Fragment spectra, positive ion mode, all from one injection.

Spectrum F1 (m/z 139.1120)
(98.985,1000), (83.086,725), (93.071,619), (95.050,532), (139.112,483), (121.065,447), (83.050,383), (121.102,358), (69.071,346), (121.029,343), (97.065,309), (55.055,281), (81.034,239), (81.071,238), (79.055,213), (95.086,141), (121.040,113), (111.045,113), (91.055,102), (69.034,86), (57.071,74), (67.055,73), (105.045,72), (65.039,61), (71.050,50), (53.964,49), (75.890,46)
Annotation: Ion C9H15O+, likely [M+H]+ of C9H14O; structure open. Retention time: 17.9 min.
Structure candidates for C9H14O [M+H]+, most likely first: 0.09 2-pentylfuran, CCCCCc1ccco1; 0.04 3-methylocta-1,4,6-trien-3-ol, C=CC(C)(O)C=CC=CC; 0.04 7-methyloct-6-en-1-yn-3-ol, C#CC(O)CCC=C(C)C; 0.83 something else
Fragment ions: 139.112 C9H15O+ (precursor); 121.102 C9H13+ (H2O lost); 97.065 C6H9O+ (C3H6 lost); 95.086 C7H11+ (C2H4O lost); 95.050 C6H7O+ (C3H8 lost); 93.071 C7H9+ (C2H6O lost); 91.055 C7H7+ (C2H8O lost); 83.086 C6H11+ (C3H4O lost); 83.050 C5H7O+ (C4H8 lost); 81.071 C6H9+ (C3H6O lost); 81.034 C5H5O+ (C4H10 lost); 79.055 C6H7+ (C3H8O lost); 71.050 C4H7O+ (C5H8 lost); 69.071 C5H9+ (C4H6O lost); 69.034 C4H5O+ (C5H10 lost); 67.055 C5H7+ (C4H8O lost); 65.039 C5H5+ (C4H10O lost); 57.071 C4H9+ (C5H6O lost); 55.055 C4H7+ (C5H8O lost)

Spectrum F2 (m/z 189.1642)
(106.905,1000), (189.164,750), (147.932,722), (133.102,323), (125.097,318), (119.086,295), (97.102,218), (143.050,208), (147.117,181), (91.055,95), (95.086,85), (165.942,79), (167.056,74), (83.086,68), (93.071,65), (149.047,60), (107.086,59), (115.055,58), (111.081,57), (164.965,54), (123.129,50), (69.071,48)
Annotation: Best ion formula, uncertain: C14H21+. Some main peaks are unassigned, so the spectrum may be mixed. Retention time: 17.9 min.

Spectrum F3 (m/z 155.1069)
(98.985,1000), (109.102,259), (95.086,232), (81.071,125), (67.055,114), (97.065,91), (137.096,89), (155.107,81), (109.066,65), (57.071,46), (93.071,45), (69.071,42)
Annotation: Ion C9H15O2+, likely [M+H]+ of C9H14O2; structure open. Some main peaks are unassigned, so the spectrum may be mixed. Retention time: 17.9 min.

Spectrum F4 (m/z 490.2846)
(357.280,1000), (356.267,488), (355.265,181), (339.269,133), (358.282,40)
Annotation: Best ion formula, uncertain: C24H44NO7S+. A better scan would help confirm this. Retention time: 17.9 min.

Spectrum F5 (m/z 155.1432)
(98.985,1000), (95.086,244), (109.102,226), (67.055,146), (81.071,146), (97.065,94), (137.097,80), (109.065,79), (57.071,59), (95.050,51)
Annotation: Ion C10H19O+, likely [M+H]+ of C10H18O; structure open. Some main peaks are unassigned, so the spectrum may be mixed. Retention time: 17.9 min.

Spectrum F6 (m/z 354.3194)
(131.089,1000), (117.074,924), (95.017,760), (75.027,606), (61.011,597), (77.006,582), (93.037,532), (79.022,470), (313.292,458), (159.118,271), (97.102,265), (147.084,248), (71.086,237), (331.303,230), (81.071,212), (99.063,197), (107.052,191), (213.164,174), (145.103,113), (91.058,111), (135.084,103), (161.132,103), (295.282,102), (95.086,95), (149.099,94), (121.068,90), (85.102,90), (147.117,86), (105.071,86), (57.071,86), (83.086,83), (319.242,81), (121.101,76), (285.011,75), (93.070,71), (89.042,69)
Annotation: By mass alone: 147.117 C11H15+, 121.101 C9H13+, 105.071 C8H9+, 97.102 C7H13+, 95.086 C7H11+, 93.070 C7H9+, 85.102 C6H13+, 83.086 C6H11+, 81.071 C6H9+, 71.086 C5H11+, 57.071 C4H9+. Retention time: 17.9 min.

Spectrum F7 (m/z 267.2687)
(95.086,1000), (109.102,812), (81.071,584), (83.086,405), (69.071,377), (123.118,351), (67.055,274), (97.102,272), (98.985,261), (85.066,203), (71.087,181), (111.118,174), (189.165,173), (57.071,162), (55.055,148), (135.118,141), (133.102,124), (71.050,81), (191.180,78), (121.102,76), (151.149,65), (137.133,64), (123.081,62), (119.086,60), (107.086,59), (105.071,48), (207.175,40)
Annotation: A weak lead: FOH 18:2, C18H34O, [M+H]+. Retention time: 17.9 min.
Fragment ions: 151.149 C11H19+ (C7H16O lost); 137.133 C10H17+ (C8H18O lost); 135.118 C10H15+ (C8H20O lost); 123.118 C9H15+ (C9H20O lost); 121.102 C9H13+ (C9H22O lost); 111.118 C8H15+ (C10H20O lost); 109.102 C8H13+ (C10H22O lost); 107.086 C8H11+ (C10H24O lost); 97.102 C7H13+ (C11H22O lost); 95.086 C7H11+ (C11H24O lost); 85.066 C5H9O+ (C13H26 lost); 83.086 C6H11+ (C12H24O lost); 81.071 C6H9+ (C12H26O lost); 71.087 C5H11+ (C13H24O lost); 71.050 C4H7O+ (C14H28 lost); 69.071 C5H9+ (C13H26O lost); 67.055 C5H7+; 57.071 C4H9+; 55.055 C4H7+

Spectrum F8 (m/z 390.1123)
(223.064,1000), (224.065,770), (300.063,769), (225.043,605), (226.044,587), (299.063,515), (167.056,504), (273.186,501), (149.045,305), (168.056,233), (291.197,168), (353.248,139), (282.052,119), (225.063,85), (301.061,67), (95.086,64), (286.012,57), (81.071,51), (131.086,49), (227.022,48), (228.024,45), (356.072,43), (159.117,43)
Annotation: Likely siloxane background ion. Retention time: 17.9 min.

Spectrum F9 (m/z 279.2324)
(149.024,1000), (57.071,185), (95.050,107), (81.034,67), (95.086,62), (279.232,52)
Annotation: Ion formula C18H31O2+; adduct and structure open. Some main peaks are unassigned, so the spectrum may be mixed. Retention time: 17.9 min.

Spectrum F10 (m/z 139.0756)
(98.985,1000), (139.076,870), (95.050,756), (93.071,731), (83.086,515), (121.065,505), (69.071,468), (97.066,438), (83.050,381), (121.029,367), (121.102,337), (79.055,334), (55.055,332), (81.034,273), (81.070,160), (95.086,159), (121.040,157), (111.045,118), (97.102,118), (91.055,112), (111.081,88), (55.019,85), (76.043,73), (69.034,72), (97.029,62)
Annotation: Ion C8H11O2+, likely [M+H]+ of C8H10O2; structure open. Retention time: 17.9 min.
Structure candidates for C8H10O2 [M+H]+, most likely first: 0.22 4-Hydroxyphenylethanol, OCCc1ccc(O)cc1; 0.08 4-[(1S)-1-hydroxyethyl]phenol, CC(O)c1ccc(O)cc1; 0.04 OCC(O)c1ccccc1; 0.04 Anisyl alcohol, COc1ccc(CO)cc1; 0.62 something else
Fragment ions: 139.076 C8H11O2+ (precursor); 121.065 C8H9O+ (H2O lost); 111.081 C7H11O+ (CO lost); 111.045 C6H7O2+ (C2H4 lost); 97.066 C6H9O+ (C2H2O lost); 97.029 C5H5O2+ (C3H6 lost); 95.086 C7H11+ (CO2 lost); 95.050 C6H7O+ (C2H4O lost); 93.071 C7H9+ (CH2O2 lost); 91.055 C7H7+ (CH4O2 lost); 83.086 C6H11+ (C2O2 lost); 83.050 C5H7O+ (C3H4O lost); 81.070 C6H9+ (C2H2O2 lost); 81.034 C5H5O+ (C3H6O lost); 79.055 C6H7+ (C2H4O2 lost); 69.071 C5H9+ (C3H2O2 lost); 69.034 C4H5O+ (C4H6O lost); 55.055 C4H7+ (C4H4O2 lost); 55.019 C3H3O+ (C5H8O lost)

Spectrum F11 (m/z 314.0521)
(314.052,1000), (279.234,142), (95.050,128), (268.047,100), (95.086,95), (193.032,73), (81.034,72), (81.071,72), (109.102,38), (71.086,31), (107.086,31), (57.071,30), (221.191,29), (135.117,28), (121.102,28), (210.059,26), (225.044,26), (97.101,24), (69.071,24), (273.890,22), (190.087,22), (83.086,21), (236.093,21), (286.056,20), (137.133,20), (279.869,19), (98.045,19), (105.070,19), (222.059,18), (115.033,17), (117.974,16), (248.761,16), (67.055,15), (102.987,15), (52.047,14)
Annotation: Precursor loses CH2O2 to 268.047. By mass alone: 109.102 C8H13+, 107.086 C8H11+, 105.070 C8H9+, 97.101 C7H13+, 95.086 C7H11+, 95.050 C6H7O+, 83.086 C6H11+, 81.071 C6H9+, 81.034 C5H5O+, 71.086 C5H11+, 69.071 C5H9+, 67.055 C5H7+, 57.071 C4H9+. Retention time: 18.0 min.

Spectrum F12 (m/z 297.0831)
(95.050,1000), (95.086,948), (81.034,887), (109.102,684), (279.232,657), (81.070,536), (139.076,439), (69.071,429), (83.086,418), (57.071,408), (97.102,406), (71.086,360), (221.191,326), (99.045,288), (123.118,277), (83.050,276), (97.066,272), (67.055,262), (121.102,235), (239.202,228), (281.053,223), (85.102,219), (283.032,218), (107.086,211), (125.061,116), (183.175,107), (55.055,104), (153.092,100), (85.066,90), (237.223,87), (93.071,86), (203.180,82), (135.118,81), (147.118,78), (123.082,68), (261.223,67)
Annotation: By mass alone: 99.045 C5H7O2+, 97.066 C6H9O+, 95.086 C7H11+, 95.050 C6H7O+, 93.071 C7H9+, 85.102 C6H13+, 85.066 C5H9O+, 83.086 C6H11+, 83.050 C5H7O+, 81.070 C6H9+, 81.034 C5H5O+, 71.086 C5H11+, 69.071 C5H9+, 67.055 C5H7+, 57.071 C4H9+. Retention time: 18.0 min.

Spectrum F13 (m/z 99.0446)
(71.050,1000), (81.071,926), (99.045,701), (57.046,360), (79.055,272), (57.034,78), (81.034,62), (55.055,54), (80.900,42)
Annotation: Ion formula C5H7O2+; adduct and structure open. Retention time: 18.0 min.

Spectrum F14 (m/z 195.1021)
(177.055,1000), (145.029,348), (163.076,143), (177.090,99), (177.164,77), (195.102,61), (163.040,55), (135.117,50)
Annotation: Likely calcium adduct ion: CaC5H19N2O3+. Retention time: 18.1 min.

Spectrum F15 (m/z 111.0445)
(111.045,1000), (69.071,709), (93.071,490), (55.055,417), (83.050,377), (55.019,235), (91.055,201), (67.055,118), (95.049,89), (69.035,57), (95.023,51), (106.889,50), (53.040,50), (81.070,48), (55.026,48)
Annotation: Best ion formula, uncertain: C6H7O2+. Possibly formed in the source. Retention time: 18.1 min.

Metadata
Organism or sample type: Mus musculus
Instrument: Q-Exactive
Study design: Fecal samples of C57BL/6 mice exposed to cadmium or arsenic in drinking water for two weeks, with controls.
Run details: time: 2 weeks exposure; method: nanoLC Q-Exactive positive DDA; medium: drinking water; material: feces; strain: C57BL/6
Data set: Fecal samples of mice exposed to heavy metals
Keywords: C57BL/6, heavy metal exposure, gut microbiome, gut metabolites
